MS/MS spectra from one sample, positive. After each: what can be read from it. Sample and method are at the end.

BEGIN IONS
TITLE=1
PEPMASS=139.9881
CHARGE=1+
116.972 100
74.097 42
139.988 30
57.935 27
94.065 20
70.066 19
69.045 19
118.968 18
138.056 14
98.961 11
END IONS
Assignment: Likely inorganic or metal-containing ion. This scan alone may not settle the call. Confidence 0.78. It comes off at 188 s.

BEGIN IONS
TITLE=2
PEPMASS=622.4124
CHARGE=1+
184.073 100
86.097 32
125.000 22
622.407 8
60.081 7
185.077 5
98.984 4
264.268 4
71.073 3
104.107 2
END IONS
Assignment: Likely the lipid PC 23:1;O (C31H60NO9P, [M+H]+). Confidence 0.80. It comes off at 188 s.
Peak formulas, by exact mass: 60.081 = C3H10N+; 86.097 = C5H12N+; 98.984 = H4O4P+; 125.000 = C2H6O4P+; 184.073 = C5H15NO4P+; 622.407 = C31H61NO9P+ (precursor)

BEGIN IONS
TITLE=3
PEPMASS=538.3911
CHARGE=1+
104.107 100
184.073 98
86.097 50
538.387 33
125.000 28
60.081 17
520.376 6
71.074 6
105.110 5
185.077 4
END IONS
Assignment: A weak lead: LPC 19:0, C27H56NO7P, [M+H]+. Confidence 0.56. It comes off at 187 s.
Peak formulas, by exact mass: 60.081 = C3H10N+; 86.097 = C5H12N+; 104.107 = C5H14NO+; 125.000 = C2H6O4P+; 184.073 = C5H15NO4P+; 520.376 = C27H55NO6P+ loss of H2O; 538.387 = C27H57NO7P+ (precursor)

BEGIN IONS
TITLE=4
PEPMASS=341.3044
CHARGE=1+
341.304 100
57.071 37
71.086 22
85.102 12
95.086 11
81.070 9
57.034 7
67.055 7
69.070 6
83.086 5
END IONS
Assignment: A weak lead: MG 18:0, C21H42O4, [M+H-H2O]+. Confidence 0.54. It comes off at 184 s.
Peak formulas, by exact mass: 57.034 = C3H5O+; 57.071 = C4H9+; 67.055 = C5H7+; 69.070 = C5H9+; 71.086 = C5H11+; 81.070 = C6H9+; 83.086 = C6H11+; 85.102 = C6H13+; 95.086 = C7H11+; 341.304 = C21H41O3+ (precursor)

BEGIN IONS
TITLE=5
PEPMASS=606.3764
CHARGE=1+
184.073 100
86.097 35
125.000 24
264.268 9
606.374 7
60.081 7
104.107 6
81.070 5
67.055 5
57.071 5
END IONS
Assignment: A weak lead: PC 22:2;O, C30H56NO9P, [M+H]+. Confidence 0.55. It comes off at 183 s.
Peak formulas, by exact mass: 57.071 = C4H9+; 60.081 = C3H10N+; 67.055 = C5H7+; 81.070 = C6H9+; 86.097 = C5H12N+; 104.107 = C5H14NO+; 125.000 = C2H6O4P+; 184.073 = C5H15NO4P+; 264.268 = C18H34N+; 606.374 = C30H57NO9P+ (precursor)

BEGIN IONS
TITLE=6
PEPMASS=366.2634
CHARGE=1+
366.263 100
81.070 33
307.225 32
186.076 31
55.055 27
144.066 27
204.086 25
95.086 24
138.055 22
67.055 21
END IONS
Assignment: By mass alone: 144.066 C6H10NO3+, 95.086 C7H11+, 81.070 C6H9+, 67.055 C5H7+, 55.055 C4H7+. It comes off at 187 s.

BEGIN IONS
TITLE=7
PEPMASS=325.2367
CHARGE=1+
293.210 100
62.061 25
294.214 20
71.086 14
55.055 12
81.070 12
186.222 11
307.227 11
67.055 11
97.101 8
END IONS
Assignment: A weak lead: FA 18:3;O2 methyl ester, C19H32O4, [M+H]+. Confidence 0.62. It comes off at 186 s.
Peak formulas, by exact mass: 55.055 = C4H7+; 67.055 = C5H7+; 71.086 = C5H11+; 81.070 = C6H9+; 97.101 = C7H13+; 293.210 = C18H29O3+ loss of CH4O; 307.227 = C19H31O3+ loss of H2O

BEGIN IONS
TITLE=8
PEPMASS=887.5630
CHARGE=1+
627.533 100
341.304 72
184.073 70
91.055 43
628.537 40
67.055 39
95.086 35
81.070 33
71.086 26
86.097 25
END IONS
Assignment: By mass alone: 95.086 C7H11+, 91.055 C7H7+, 86.097 C5H12N+, 81.070 C6H9+, 71.086 C5H11+, 67.055 C5H7+. Often a marker: 91.055 (benzyl or tropylium); isomers are possible. It comes off at 184 s.

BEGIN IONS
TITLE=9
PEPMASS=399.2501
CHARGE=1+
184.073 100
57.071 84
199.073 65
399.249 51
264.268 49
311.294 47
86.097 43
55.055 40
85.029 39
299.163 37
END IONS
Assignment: By mass alone: 86.097 C5H12N+, 85.029 C4H5O2+, 57.071 C4H9+, 55.055 C4H7+. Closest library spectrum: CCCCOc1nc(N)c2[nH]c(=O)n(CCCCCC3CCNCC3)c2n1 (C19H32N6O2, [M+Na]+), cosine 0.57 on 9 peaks; too weak to name it. It comes off at 186 s.

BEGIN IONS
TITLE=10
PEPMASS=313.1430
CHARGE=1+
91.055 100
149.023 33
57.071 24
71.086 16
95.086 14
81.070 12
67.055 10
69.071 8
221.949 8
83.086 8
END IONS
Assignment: [M+H]+ of C19H20O4; probably Benzyl butyl phthalate, CCCCOC(=O)c1ccccc1C(=O)OCc1ccccc1 or a near isomer. Class: Benzene and substituted derivatives. Confidence 0.81. It comes off at 185 s.
Peak formulas, by exact mass: 57.071 = C4H9+; 67.055 = C5H7+; 69.071 = C5H9+; 71.086 = C5H11+; 81.070 = C6H9+; 83.086 = C6H11+; 91.055 = C7H7+; 95.086 = C7H11+; 149.023 = C8H5O3+ loss of C11H16O
Possible structures for C19H20O4 [M+H]+ (probability): Benzyl butyl phthalate, CCCCOC(=O)c1ccccc1C(=O)OCc1ccccc1: 18%; other: 82%

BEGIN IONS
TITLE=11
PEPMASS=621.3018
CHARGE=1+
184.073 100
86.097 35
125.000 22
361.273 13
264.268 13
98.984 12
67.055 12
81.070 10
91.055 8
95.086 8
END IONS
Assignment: By mass alone: 95.086 C7H11+, 91.055 C7H7+, 86.097 C5H12N+, 81.070 C6H9+, 67.055 C5H7+. It comes off at 185 s.

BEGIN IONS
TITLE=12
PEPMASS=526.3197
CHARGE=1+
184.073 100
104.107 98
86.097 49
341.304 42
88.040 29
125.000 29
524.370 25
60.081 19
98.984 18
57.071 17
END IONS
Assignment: By mass alone: 104.107 C5H14NO+, 88.040 C3H6NO2+, 86.097 C5H12N+, 60.081 C3H10N+, 57.071 C4H9+. Often a marker: 104.107 (choline); isomers are possible. It comes off at 189 s.

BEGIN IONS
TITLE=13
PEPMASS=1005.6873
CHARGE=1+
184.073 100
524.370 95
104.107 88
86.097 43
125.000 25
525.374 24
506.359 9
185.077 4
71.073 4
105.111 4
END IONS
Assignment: By mass alone: 104.107 C5H14NO+, 86.097 C5H12N+. Often a marker: 104.107 (choline); isomers are possible. It comes off at 184 s.

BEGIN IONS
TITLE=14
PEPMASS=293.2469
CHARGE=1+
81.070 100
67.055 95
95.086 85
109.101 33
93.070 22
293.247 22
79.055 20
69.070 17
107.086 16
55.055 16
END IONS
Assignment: A weak lead: FA 18:3 methyl ester, C19H32O2, [M+H]+. Confidence 0.83. It comes off at 189 s.
Peak formulas, by exact mass: 55.055 = C4H7+; 67.055 = C5H7+; 69.070 = C5H9+; 79.055 = C6H7+; 81.070 = C6H9+; 93.070 = C7H9+; 95.086 = C7H11+ loss of C12H22O2; 107.086 = C8H11+ loss of C11H22O2; 109.101 = C8H13+ loss of C11H20O2; 293.247 = C19H33O2+ (precursor)

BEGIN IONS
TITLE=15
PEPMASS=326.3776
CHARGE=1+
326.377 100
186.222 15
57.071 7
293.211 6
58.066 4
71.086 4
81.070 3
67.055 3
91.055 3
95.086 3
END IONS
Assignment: [M]+ of C22H48N; probably Didecyl-dimethylammonium, CCCCCCCCCC[N+](C)(C)CCCCCCCCCC or a near isomer. Class: Organonitrogen compounds. Confidence 0.86. It comes off at 184 s.
Peak formulas, by exact mass: 57.071 = C4H9+; 58.066 = C3H8N+; 71.086 = C5H11+; 186.222 = C12H28N+ loss of C10H20; 326.377 = C22H48N+ (precursor)
Possible structures for C22H48N [M]+ (probability): Didecyl-dimethylammonium, CCCCCCCCCC[N+](C)(C)CCCCCCCCCC: 86%; other: 14%

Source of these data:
MS platform: Q Exactive Plus
Preparation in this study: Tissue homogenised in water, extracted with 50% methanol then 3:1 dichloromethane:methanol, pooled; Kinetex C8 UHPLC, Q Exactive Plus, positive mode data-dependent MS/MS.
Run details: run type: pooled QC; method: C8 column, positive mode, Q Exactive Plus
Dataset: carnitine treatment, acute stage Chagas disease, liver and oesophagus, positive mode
